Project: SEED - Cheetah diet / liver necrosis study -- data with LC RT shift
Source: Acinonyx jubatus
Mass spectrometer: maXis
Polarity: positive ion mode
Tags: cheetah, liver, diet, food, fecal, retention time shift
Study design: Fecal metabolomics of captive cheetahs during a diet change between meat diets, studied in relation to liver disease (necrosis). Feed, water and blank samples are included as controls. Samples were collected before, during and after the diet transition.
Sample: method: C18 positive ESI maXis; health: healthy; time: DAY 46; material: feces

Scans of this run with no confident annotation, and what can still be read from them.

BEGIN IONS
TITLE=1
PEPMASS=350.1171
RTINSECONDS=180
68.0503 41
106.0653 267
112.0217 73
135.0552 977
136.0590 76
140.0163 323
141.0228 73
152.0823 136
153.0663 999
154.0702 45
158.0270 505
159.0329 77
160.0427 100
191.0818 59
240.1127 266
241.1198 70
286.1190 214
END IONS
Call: Candidate ion formulas, none certain: C16H20N3O4S+ (77% of fragment height). Top candidate: [M+H]+ of C16H19N3O4S. Under C16H20N3O4S+: fragments: 286.1190 C15H16N3O3+, 240.1127 C14H14N3O+, 191.0818 C10H11N2O2+, 160.0427 C6H10NO2S+, 158.0270 C6H8NO2S+, 153.0663 C7H9N2O2+, 152.0823 C7H10N3O+, 141.0228 C3H9O4S+, 140.0163 C6H6NOS+, 135.0552 C7H7N2O+, 112.0217 C5H6NS+, 106.0653 C7H8N+, 68.0503 C4H6N+.

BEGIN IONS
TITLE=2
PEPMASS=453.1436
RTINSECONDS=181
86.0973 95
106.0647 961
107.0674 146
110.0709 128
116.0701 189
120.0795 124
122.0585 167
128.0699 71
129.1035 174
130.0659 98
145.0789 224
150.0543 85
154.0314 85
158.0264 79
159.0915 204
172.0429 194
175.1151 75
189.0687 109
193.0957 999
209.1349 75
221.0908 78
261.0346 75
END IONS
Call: By mass alone: 159.0915 C10H11N2+, 130.0659 C9H8N+, 116.0701 C5H10NO2+, 110.0709 C5H8N3+, 106.0647 C7H8N+. Possible markers: 159.0915 (tryptophan immonium).

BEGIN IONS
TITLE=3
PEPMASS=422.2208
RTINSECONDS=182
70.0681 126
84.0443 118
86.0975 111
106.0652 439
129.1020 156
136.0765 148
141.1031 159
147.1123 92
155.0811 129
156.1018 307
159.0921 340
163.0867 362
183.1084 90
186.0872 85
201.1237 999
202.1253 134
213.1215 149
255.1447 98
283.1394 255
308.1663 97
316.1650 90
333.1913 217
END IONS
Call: By mass alone: 159.0921 C10H11N2+, 156.1018 C8H14NO2+, 141.1031 C7H13N2O+, 136.0765 C8H10NO+, 106.0652 C7H8N+, 84.0443 C4H6NO+. Possible markers: 159.0921 (tryptophan immonium).

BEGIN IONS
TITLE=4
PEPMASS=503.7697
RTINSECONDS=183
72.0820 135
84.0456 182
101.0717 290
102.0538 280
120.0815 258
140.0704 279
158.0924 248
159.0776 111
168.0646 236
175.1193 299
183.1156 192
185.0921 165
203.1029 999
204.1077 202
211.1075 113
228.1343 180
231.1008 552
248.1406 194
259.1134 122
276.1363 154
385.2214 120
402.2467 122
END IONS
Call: By mass alone: 158.0924 C6H12N3O2+, 120.0815 C8H10N+, 101.0717 C4H9N2O+. Possible markers: 120.0815 (phenylalanine immonium).

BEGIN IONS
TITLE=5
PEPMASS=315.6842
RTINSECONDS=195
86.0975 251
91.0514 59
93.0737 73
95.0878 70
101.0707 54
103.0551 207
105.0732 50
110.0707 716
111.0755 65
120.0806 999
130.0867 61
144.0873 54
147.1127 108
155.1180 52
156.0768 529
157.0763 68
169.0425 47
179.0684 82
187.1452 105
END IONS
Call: By mass alone: 101.0707 C4H9N2O+.

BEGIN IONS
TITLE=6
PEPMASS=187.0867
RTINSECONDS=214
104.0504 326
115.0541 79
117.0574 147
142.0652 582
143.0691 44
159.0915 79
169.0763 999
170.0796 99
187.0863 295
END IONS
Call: Ion C11H11N2O+, likely [M+H]+ of C11H10N2O; structure open.
Peak assignments: 187.0863: C11H11N2O+ (precursor); 169.0763: C11H9N2+; 159.0915: C10H11N2+; 142.0652: C10H8N+; 117.0574: C8H7N+•; 115.0541: C9H7+; 104.0504: C7H6N+

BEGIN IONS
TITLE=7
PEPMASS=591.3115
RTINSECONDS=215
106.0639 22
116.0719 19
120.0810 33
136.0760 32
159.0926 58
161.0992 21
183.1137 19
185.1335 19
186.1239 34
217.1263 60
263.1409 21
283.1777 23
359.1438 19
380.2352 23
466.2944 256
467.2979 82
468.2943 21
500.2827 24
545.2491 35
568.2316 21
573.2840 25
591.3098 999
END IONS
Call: By mass alone: 136.0760 C8H10NO+, 120.0810 C8H10N+.

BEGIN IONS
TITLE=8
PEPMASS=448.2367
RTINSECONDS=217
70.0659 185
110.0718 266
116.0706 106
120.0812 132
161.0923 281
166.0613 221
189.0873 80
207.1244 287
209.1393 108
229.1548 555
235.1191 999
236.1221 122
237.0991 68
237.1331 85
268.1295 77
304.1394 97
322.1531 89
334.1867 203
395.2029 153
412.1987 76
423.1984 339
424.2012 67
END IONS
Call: By mass alone: 161.0923 C6H13N2O3+, 120.0812 C8H10N+, 116.0706 C5H10NO2+.

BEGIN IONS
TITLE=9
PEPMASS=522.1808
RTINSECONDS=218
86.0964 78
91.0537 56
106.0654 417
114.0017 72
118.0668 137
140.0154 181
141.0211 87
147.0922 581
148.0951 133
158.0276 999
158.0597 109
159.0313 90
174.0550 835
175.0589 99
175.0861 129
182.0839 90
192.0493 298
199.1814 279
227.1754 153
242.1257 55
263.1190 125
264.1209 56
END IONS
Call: By mass alone: 147.0922 C9H11N2+, 106.0654 C7H8N+, 91.0537 C7H7+, 86.0964 C5H12N+.

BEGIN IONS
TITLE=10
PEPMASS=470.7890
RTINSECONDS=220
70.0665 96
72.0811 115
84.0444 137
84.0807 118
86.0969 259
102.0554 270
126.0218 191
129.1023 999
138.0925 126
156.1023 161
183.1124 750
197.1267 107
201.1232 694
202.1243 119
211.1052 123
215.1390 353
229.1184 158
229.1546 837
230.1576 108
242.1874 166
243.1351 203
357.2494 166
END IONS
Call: By mass alone: 156.1023 C8H14NO2+, 129.1023 C6H13N2O+, 102.0554 C4H8NO2+, 86.0969 C5H12N+, 84.0807 C5H10N+, 84.0444 C4H6NO+, 72.0811 C4H10N+. Possible markers: 86.0969 (leucine or isoleucine immonium).

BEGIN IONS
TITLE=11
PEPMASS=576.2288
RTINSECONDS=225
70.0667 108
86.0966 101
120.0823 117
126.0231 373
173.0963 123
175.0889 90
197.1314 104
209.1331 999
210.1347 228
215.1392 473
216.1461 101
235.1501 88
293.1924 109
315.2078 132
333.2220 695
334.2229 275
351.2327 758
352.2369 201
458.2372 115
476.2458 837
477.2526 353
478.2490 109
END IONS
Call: Best ion formula, uncertain: C26H42NO9S2+.
Peak assignments: 477.2526: C23H41O8S+; 476.2458: C26H38NO5S+; 351.2327: C24H31O2+; 333.2220: C24H29O+; 209.1331: C16H17+; 173.0963: C12H13O+; 86.0966: C5H12N+

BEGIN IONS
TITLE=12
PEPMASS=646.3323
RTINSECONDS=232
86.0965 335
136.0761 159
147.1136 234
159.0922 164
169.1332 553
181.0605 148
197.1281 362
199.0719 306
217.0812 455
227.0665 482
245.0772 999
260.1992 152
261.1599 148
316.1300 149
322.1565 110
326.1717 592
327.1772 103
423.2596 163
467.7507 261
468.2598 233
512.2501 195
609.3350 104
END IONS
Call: By mass alone: 159.0922 C10H11N2+, 136.0761 C8H10NO+, 86.0965 C5H12N+. Possible markers: 159.0922 (tryptophan immonium), 136.0761 (tyrosine immonium), 86.0965 (leucine or isoleucine immonium).

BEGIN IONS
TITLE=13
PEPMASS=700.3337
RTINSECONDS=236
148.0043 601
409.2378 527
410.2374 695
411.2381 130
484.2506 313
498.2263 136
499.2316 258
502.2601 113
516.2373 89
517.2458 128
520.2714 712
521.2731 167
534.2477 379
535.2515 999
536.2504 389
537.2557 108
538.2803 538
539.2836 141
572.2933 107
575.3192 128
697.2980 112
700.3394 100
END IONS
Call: [M+Na]+ of C32H55NO12S; a weak lead is CC(CCC(=O)NCCS(=O)(=O)O)C1CCC2C3C(O)CC4CC(OC5OC(CO)C(O)C(O)C5O)CCC4(C)C3CC(O)C12C or something close to it. This ion alone may not settle the call.
Peak assignments: 700.3394: C32H55NNaO12S+ (precursor); 575.3192: C30H48NaO9+; 538.2803: C26H45NNaO7S+; 536.2504: C22H43NNaO10S+; 520.2714: C26H43NNaO6S+; 502.2601: C26H41NNaO5S+; 498.2263: C23H39NaO8S+•; 484.2506: C22H39NNaO9+; 409.2378: C21H38NaO4S+; 148.0043: C2H7NNaO3S+

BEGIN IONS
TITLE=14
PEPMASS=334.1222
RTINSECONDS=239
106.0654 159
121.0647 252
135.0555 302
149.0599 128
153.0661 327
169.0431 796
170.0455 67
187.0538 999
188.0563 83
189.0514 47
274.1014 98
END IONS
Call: Best ion formula, uncertain: C16H20N3O3S+.
Peak assignments: 274.1014: C14H16N3OS+; 169.0431: C7H9N2OS+; 153.0661: C7H9N2O2+; 149.0599: C9H9O2+; 135.0555: C7H7N2O+; 121.0647: C8H9O+; 106.0654: C7H8N+

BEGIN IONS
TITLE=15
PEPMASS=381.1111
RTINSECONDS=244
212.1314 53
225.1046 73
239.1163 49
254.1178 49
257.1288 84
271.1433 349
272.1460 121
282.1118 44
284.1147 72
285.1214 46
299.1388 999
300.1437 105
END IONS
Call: Candidate ion formulas, none certain: C17H21N2O6S+ (71% of fragment height).

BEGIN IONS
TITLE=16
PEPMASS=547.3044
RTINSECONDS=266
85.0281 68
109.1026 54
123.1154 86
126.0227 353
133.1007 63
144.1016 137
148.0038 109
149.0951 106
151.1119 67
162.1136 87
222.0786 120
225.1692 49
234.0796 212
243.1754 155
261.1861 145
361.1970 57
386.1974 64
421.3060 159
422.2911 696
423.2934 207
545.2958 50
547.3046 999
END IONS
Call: By mass alone: 151.1119 C10H15O+, 133.1007 C10H13+, 85.0281 C4H5O2+.

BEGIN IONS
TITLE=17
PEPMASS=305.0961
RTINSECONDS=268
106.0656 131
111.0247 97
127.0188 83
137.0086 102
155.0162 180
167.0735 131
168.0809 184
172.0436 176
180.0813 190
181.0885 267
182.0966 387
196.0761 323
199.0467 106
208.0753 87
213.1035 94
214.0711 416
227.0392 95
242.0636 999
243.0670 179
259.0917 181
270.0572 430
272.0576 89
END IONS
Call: Neutral losses: CH2O2 to 259.0917. By mass alone: 106.0656 C7H8N+.

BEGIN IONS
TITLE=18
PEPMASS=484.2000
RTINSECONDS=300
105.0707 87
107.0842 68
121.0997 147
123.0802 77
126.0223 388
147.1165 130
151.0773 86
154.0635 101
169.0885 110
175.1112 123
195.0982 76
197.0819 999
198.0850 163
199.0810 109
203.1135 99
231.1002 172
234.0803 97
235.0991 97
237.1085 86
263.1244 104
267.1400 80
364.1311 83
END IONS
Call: By mass alone: 147.1165 C11H15+.

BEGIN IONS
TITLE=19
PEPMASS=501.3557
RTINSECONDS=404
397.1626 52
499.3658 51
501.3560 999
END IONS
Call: Ion formula C29H50NaO5+; adduct and structure open. This ion alone may not settle the call.
